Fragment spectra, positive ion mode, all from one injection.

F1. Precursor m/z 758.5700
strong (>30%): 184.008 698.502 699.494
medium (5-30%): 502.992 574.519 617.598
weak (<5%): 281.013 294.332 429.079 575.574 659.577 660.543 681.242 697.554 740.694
Best ion formula, uncertain: C42H81NO8P+. A better scan would help confirm this. Retention 58.2 min.

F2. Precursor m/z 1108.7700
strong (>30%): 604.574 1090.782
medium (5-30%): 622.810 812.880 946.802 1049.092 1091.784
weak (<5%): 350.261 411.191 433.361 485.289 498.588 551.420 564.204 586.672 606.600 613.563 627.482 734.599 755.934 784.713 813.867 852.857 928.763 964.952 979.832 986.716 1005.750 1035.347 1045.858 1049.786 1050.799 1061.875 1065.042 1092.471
Best ion formula, uncertain: C58H110NO18+. A better scan would help confirm this. Much of the strong signal is not assigned to this ion. Retention 58.2 min.

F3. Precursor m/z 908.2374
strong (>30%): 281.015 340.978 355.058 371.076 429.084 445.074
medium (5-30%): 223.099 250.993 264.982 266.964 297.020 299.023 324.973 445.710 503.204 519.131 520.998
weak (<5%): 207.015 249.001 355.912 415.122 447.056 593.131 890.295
Likely siloxane background ion. A better scan would help confirm this. Estimated probability 0.93. Retention 58.2 min.

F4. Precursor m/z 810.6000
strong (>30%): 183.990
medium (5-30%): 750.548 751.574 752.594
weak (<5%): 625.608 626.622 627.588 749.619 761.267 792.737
Ion formula C46H85NO8P+; adduct and structure open. A better scan would help confirm this. Much of the strong signal is not assigned to this ion. Retention 58.2 min.

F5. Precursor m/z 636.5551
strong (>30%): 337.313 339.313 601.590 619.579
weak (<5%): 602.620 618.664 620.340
Ion formula C39H74NO5+; adduct and structure open. A better scan would help confirm this. Much of the strong signal is not assigned to this ion. Retention 58.2 min.

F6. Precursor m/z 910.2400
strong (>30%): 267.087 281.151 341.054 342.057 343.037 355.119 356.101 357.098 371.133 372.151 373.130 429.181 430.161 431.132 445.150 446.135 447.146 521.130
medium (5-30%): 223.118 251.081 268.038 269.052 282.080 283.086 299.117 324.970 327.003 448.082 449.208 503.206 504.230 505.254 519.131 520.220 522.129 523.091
Likely siloxane background ion. A better scan would help confirm this. Estimated probability 0.93. Retention 58.3 min.

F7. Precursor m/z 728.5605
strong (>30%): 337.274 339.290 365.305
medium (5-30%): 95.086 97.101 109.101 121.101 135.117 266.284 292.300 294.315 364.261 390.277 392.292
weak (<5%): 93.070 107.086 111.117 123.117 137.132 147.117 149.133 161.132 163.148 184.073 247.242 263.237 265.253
Best ion formula, uncertain: C41H79NO7P+. Likely class: Glycerophospholipids. A better scan would help confirm this. Estimated probability 0.86. Retention 58.3 min.

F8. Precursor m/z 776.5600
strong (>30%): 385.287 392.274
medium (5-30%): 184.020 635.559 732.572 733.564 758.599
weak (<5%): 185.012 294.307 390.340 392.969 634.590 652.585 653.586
Losses from the precursor: CO2 to 732.572. Best ion formula, uncertain: C45H79NO7P+. Retention 58.3 min.

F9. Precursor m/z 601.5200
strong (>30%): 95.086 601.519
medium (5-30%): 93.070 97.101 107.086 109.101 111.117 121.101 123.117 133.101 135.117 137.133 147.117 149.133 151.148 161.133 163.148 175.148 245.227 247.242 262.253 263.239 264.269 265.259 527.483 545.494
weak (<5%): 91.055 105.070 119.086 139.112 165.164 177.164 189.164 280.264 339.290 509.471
Likely formula C39H70O5 ([M+H-H2O]+, ion C39H69O4+). Estimated probability 0.85. Retention 58.3 min.

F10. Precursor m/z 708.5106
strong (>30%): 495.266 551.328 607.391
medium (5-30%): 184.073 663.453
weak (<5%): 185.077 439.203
Losses from the precursor: C2H7N to 663.453. Tentative formulas, best first: C44H71NO4P+ 0.12. Retention 58.4 min.

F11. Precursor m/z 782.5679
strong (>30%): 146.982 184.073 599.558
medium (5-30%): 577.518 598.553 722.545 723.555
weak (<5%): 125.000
Tentatively the lipid PC 36:4 (C44H80NO8P, [M+H]+). A better scan would help confirm this. Estimated probability 0.67. Retention 58.5 min.

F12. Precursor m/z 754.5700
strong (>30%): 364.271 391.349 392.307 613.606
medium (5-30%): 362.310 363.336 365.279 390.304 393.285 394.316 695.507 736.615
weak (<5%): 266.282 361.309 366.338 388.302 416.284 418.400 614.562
Best ion formula, uncertain: C43H81NO7P+. A better scan would help confirm this. Retention 58.5 min.

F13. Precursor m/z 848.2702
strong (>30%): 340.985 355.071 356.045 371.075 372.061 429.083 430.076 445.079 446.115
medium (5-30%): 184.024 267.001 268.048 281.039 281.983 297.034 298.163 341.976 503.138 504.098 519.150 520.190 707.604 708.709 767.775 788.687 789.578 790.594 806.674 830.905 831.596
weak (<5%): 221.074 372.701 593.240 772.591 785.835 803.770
Likely siloxane background ion. A better scan would help confirm this. Estimated probability 0.93. Retention 58.5 min.

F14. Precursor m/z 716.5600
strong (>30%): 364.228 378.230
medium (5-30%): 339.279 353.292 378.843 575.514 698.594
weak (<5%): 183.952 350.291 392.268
Ion formula C40H79NO7P+; adduct and structure open. A better scan would help confirm this. Retention 58.6 min.

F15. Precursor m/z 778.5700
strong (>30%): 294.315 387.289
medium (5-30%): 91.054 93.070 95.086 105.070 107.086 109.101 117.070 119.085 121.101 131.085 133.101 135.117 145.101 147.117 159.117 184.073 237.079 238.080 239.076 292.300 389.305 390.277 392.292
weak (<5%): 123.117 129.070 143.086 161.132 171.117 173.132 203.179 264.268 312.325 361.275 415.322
Best ion formula, uncertain: C45H81NO7P+. A better scan would help confirm this. Estimated probability 0.75. Retention 58.6 min.

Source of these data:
Sample origin: Mus musculus
Mass spectrometer: LTQ Orbitrap Velos
Time: 7 days
Method: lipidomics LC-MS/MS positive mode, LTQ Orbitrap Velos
Material: lung
Data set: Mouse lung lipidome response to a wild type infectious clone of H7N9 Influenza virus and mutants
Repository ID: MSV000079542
